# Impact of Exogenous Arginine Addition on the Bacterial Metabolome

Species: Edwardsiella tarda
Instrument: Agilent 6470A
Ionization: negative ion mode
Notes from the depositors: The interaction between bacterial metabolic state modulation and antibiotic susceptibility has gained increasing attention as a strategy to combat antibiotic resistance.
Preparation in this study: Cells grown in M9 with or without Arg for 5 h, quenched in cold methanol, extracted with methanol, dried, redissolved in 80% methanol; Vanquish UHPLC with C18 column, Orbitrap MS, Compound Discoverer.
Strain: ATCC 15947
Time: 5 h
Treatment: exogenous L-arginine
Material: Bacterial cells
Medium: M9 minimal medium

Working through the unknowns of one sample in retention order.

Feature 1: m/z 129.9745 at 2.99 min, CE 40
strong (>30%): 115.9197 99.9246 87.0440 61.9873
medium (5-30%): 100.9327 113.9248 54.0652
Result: Likely inorganic or metal-containing ion. The spectrum may be mixed.

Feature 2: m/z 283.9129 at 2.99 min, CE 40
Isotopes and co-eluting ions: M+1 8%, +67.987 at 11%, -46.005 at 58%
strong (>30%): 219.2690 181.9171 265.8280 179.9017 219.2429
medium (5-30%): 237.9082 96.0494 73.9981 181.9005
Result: Likely inorganic or metal-containing ion.

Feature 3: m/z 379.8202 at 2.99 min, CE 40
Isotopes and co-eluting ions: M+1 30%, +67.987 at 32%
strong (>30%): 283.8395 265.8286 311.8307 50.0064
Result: Likely inorganic or metal-containing ion.

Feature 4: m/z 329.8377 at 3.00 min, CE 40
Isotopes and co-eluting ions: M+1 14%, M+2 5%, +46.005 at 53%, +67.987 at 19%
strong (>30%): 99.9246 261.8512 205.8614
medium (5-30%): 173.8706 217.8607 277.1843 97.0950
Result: Likely inorganic or metal-containing ion.

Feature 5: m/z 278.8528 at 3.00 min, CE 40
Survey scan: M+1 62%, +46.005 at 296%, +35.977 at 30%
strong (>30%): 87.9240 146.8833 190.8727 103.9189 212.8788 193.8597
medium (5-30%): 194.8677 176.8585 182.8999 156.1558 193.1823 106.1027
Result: Likely inorganic or metal-containing ion.

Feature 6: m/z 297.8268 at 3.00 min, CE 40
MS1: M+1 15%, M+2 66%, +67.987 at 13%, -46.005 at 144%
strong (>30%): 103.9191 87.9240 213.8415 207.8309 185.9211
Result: Likely inorganic or metal-containing ion.

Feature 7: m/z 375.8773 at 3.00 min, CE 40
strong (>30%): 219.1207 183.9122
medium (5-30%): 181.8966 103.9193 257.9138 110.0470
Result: Likely inorganic or metal-containing ion. This scan alone may not settle the call. The spectrum may be mixed.

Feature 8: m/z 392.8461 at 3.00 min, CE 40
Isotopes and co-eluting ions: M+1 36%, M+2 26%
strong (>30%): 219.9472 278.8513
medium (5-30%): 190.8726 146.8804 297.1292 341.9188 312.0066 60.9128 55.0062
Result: Likely inorganic or metal-containing ion.

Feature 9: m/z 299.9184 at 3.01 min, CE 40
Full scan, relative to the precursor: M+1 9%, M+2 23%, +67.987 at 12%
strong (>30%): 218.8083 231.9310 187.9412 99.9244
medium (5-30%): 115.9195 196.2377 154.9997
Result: Likely inorganic or metal-containing ion.

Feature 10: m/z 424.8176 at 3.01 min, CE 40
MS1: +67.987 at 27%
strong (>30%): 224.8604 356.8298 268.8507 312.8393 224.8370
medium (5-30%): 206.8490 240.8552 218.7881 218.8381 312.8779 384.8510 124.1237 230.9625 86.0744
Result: Likely inorganic or metal-containing ion.

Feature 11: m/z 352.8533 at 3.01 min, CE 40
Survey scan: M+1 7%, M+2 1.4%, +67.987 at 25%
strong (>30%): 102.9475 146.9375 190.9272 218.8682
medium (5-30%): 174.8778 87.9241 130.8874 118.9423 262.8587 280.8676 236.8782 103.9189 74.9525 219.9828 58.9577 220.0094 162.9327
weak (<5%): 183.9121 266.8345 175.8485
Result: Likely inorganic or metal-containing ion.

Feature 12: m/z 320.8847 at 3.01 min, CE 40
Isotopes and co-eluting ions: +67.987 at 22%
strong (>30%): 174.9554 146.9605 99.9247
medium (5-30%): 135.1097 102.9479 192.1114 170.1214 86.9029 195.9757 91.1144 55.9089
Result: Likely inorganic or metal-containing ion.

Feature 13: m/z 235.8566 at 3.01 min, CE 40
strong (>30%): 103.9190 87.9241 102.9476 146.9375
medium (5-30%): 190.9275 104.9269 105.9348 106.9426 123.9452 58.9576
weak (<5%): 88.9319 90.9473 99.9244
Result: Likely inorganic or metal-containing ion. The spectrum may be mixed.

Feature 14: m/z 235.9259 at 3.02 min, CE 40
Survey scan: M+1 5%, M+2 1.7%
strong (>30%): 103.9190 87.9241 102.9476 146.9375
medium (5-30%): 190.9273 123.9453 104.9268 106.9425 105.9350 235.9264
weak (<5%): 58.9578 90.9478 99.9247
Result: Likely inorganic or metal-containing ion.

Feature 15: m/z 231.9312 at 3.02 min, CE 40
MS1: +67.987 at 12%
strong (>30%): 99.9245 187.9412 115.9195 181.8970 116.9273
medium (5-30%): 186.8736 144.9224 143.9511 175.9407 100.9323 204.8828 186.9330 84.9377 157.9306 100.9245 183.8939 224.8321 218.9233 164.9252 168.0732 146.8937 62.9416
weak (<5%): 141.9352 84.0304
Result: Likely inorganic or metal-containing ion.

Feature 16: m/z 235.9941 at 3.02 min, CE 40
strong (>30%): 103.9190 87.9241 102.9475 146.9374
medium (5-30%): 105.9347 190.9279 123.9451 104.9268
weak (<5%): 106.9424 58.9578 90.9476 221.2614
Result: Likely inorganic or metal-containing ion. The spectrum may be mixed.
